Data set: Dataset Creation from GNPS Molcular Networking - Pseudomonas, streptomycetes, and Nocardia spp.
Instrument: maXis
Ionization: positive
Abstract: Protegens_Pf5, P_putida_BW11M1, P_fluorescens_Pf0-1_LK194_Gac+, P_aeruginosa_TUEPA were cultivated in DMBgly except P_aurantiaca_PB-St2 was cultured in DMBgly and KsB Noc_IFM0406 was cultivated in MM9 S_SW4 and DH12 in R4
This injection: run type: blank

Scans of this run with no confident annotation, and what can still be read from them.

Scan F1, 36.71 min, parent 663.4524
59.0491 (89, C3H7O+), 79.0529 (70, C6H7+), 81.0307 (110), 101.0700 (120), 311.2954 (171), 383.1400 (78, C22H24O4P+), 439.1987 (71), 495.2657 (999, C30H40O4P+ (loss of C12H24)), 496.2734 (265), 497.2714 (108), 551.3287 (614, C34H48O4P+ (loss of C8H16)), 552.3330 (238), 607.3958 (174, C38H56O4P+ (loss of C4H8)), 608.3956 (90)
Assignment: Likely Tris(2,4-di-tert-butylphenyl)phosphate, CC(C)(C)c1ccc(OP(=O)(Oc2ccc(C(C)(C)C)cc2C(C)(C)C)Oc2ccc(C(C)(C)C)cc2C(C)(C)C)c(C(C)(C)C)c1 (C42H63O4P, [M+H]+). Likely class: Organic phosphoric acids and derivatives.
Chance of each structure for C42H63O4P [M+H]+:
  Tris(2,4-di-tert-butylphenyl)phosphate, CC(C)(C)c1ccc(OP(=O)(Oc2ccc(C(C)(C)C)cc2C(C)(C)C)Oc2ccc(C(C)(C)C)cc2C(C)(C)C)c(C(C)(C)C)c1: 0.79
  not listed: 0.21

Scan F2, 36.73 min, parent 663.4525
81.0319 (94, C5H5O+), 89.0589 (69), 101.0719 (52), 311.2940 (135), 383.1465 (51), 439.2023 (132, C26H32O4P+), 495.2649 (999, C30H40O4P+ (loss of C12H24)), 496.2664 (271), 497.2707 (91), 551.3293 (671, C34H48O4P+ (loss of C8H16)), 552.3323 (355), 607.3945 (99, C38H56O4P+ (loss of C4H8)), 608.3983 (80), 609.3980 (70)
Assignment: Likely Tris(2,4-di-tert-butylphenyl)phosphate, CC(C)(C)c1ccc(OP(=O)(Oc2ccc(C(C)(C)C)cc2C(C)(C)C)Oc2ccc(C(C)(C)C)cc2C(C)(C)C)c(C(C)(C)C)c1 (C42H63O4P, [M+H]+). Likely class: Organic phosphoric acids and derivatives.
Chance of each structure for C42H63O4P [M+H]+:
  Tris(2,4-di-tert-butylphenyl)phosphate, CC(C)(C)c1ccc(OP(=O)(Oc2ccc(C(C)(C)C)cc2C(C)(C)C)Oc2ccc(C(C)(C)C)cc2C(C)(C)C)c(C(C)(C)C)c1: 0.79
  not listed: 0.21

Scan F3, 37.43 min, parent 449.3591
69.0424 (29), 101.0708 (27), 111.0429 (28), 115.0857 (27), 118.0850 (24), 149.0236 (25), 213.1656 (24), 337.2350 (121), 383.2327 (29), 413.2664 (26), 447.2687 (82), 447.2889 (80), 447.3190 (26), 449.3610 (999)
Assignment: Composition C26H50NaO4+; not identified further. This scan alone may not settle the call.

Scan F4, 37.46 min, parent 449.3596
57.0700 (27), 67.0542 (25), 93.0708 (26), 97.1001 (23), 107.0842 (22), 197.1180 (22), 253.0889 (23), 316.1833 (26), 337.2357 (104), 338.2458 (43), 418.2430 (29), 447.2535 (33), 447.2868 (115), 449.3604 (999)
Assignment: Composition C26H50NaO4+; not identified further. This scan alone may not settle the call.

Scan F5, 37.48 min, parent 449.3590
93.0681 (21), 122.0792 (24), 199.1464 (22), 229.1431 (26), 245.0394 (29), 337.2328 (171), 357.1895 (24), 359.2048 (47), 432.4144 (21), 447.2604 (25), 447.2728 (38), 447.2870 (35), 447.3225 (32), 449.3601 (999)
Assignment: Composition C26H50NaO4+; not identified further. This scan alone may not settle the call.

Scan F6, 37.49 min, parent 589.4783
106.9726 (37, C3NaO3+), 195.0995 (37, C9H16NaO3+), 217.0839 (37), 269.2478 (47, C17H33O2+), 311.2590 (130), 313.2747 (154, C19H37O3+), 335.2561 (128), 351.3036 (37), 361.2731 (35, C21H38NaO3+), 467.3756 (34), 507.3664 (237), 508.3649 (38), 587.5061 (43), 589.4818 (999, C35H66NaO5+ precursor)
Assignment: Best ion formula, uncertain: C35H66NaO5+.

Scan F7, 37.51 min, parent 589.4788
81.0308 (45, C3H6NaO+), 101.0716 (76), 269.2466 (43, C17H33O2+), 277.2141 (58), 297.2781 (34, C19H37O2+), 311.2573 (87), 313.2746 (166, C19H37O3+), 333.2383 (59, C19H34NaO3+), 335.2591 (47), 351.3052 (41), 507.3668 (136), 508.3678 (80), 509.3748 (37), 589.4805 (999, C35H66NaO5+ precursor)
Assignment: Best ion formula, uncertain: C35H66NaO5+.

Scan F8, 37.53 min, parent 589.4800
87.0448 (31, C4H7O2+), 101.0709 (36), 106.9710 (98), 229.1443 (37, C12H21O4+), 235.1297 (38, C12H20NaO3+), 311.2567 (83), 313.2736 (272, C19H37O3+), 327.2542 (36), 333.2409 (60, C19H34NaO3+), 335.2543 (52, C19H36NaO3+), 507.3654 (222), 508.3663 (161), 587.5000 (35), 589.4788 (999, C35H66NaO5+ precursor)
Assignment: Best ion formula, uncertain: C35H66NaO5+.

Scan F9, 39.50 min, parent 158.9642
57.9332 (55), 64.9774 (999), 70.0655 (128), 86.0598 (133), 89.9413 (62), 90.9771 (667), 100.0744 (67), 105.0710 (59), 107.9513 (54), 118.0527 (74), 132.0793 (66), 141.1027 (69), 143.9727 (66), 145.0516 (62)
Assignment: Reads as inorganic or metal-containing ion.

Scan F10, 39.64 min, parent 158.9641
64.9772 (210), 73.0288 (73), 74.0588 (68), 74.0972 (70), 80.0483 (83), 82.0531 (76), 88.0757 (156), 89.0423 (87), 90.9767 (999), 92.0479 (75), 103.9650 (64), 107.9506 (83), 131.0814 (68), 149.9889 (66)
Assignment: Reads as inorganic or metal-containing ion. This scan alone may not settle the call.
